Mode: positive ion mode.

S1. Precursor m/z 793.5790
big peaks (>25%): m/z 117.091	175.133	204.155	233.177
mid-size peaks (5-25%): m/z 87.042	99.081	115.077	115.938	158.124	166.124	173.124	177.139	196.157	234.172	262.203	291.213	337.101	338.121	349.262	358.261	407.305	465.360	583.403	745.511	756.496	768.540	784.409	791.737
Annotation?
By mass alone: 117.091 C6H13O2+, 99.081 C6H11O+. tR 8.7 min.

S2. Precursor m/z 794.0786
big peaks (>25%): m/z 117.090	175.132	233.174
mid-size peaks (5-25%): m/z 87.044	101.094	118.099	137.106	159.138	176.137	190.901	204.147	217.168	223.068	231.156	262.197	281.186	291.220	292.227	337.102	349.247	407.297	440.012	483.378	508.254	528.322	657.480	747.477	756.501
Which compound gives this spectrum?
By mass alone: 159.138 C9H19O2+, 137.106 C8H13N2+, 87.044 C4H7O2+. tR 8.7 min.

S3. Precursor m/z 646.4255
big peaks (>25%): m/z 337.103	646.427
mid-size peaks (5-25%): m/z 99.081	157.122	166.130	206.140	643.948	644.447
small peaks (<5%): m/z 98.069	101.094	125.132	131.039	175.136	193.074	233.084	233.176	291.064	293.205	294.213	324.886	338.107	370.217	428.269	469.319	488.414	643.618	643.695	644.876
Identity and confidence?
By mass alone: 157.122 C9H17O2+, 125.132 C9H17+, 99.081 C6H11O+. tR 8.6 min.

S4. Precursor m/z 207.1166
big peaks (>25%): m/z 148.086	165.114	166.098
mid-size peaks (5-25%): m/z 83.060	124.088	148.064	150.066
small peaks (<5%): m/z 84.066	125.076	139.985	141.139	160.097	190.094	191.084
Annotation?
Not annotated. tR 8.7 min.

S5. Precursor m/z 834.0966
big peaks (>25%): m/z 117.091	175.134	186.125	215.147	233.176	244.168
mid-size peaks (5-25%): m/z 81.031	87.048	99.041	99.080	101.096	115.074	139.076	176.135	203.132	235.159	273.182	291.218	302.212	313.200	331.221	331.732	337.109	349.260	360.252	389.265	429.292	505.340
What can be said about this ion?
By mass alone: 117.091 C6H13O2+, 101.096 C6H13O+. tR 8.9 min.

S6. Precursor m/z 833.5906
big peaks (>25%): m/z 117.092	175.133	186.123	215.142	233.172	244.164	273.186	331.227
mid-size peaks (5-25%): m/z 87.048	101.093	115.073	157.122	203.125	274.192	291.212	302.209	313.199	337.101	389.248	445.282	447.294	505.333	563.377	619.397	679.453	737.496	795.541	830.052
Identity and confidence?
By mass alone: 117.092 C6H13O2+. tR 8.9 min.

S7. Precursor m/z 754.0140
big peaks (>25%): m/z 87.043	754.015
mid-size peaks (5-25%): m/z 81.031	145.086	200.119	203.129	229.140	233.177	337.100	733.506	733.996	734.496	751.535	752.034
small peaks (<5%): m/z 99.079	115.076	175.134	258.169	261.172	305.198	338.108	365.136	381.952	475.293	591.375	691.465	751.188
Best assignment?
By mass alone: 145.086 C7H13O3+, 115.076 C6H11O2+, 87.043 C4H7O2+. tR 8.7 min.

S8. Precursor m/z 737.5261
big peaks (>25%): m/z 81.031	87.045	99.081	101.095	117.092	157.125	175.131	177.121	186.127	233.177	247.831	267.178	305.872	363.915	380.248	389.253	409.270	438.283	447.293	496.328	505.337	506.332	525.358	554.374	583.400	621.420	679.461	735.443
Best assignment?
By mass alone: 99.081 C6H11O+, 87.045 C4H7O2+. tR 8.7 min.

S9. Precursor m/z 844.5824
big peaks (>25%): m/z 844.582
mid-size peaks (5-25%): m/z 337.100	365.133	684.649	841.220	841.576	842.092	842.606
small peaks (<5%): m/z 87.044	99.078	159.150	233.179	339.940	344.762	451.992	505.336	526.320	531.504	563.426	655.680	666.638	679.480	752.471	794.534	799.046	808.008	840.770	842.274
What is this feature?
By mass alone: 159.150 C8H19N2O+, 87.044 C4H7O2+. tR 8.8 min.

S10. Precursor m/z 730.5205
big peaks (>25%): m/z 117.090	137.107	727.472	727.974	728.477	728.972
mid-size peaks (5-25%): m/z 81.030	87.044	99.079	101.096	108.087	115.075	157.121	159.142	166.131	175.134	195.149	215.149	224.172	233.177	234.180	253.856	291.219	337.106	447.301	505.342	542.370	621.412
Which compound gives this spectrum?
By mass alone: 137.107 C8H13N2+, 115.075 C6H11O2+, 101.096 C6H13O+, 87.044 C4H7O2+. tR 8.6 min.

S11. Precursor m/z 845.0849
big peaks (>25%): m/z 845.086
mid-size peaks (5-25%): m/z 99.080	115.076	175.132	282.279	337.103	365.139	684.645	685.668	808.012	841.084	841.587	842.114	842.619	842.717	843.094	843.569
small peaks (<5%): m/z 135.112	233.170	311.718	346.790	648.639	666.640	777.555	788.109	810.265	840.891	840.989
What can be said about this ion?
By mass alone: 135.112 C5H15N2O2+, 115.076 C6H11O2+. tR 8.8 min.

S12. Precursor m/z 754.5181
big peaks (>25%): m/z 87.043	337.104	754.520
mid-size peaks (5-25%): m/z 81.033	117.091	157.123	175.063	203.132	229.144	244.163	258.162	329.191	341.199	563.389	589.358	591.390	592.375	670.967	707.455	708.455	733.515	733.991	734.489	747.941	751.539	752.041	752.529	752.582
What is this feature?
By mass alone: 117.091 C6H13O2+, 87.043 C4H7O2+. tR 8.7 min.

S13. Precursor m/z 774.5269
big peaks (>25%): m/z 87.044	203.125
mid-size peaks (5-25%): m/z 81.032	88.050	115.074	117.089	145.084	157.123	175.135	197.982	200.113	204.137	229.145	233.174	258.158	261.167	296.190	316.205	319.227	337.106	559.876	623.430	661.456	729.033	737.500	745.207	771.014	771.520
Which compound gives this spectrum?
By mass alone: 157.123 C9H17O2+, 87.044 C4H7O2+. tR 8.9 min.

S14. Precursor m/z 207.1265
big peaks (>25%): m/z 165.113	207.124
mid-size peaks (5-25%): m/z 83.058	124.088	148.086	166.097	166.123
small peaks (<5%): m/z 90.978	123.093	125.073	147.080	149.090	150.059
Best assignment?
By mass alone: 166.123 C10H16NO+. tR 8.8 min.

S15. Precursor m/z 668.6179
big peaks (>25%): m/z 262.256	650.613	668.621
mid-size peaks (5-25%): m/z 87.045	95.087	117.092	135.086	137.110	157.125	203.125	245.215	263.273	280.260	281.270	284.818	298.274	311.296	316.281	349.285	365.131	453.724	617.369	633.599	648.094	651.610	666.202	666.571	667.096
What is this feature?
Best ion formula, uncertain: C41H82NO5+. tR 8.7 min.

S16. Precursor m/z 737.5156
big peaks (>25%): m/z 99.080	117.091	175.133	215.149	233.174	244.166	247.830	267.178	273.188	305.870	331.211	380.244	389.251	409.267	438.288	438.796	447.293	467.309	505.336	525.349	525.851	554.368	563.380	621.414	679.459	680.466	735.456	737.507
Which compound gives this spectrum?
By mass alone: 117.091 C6H13O2+. tR 8.6 min.

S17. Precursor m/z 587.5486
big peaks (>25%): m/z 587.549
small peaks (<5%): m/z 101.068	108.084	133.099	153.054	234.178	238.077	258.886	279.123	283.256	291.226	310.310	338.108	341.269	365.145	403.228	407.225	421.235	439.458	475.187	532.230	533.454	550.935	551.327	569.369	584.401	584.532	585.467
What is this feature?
Ion formula C36H72N2NaO2+; adduct and structure open. Another ion of the same compound would help confirm this. tR 8.9 min.

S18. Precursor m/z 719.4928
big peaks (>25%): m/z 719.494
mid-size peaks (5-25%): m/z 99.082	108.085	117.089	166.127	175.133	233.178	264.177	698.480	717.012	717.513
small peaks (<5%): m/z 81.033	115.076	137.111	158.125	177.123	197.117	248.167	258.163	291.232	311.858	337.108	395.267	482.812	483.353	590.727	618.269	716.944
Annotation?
By mass alone: 115.076 C6H11O2+. tR 8.9 min.

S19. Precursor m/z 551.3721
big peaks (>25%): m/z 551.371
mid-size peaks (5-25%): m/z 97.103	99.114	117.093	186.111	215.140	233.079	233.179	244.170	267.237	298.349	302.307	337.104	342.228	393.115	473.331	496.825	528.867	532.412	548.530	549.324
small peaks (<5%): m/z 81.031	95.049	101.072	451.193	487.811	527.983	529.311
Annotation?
By mass alone: 95.049 C6H7O+. tR 8.7 min.

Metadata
Organism or sample type: Homo sapiens
Acquired on: maXis
Study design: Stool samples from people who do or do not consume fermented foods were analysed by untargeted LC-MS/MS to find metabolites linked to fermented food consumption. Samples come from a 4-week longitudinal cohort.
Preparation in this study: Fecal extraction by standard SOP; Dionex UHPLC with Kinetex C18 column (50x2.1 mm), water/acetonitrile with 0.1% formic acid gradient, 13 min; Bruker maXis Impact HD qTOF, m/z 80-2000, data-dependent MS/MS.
Material: feces
Study: Danone fermentation study
Keywords: fecal, fermentation, fermented foods
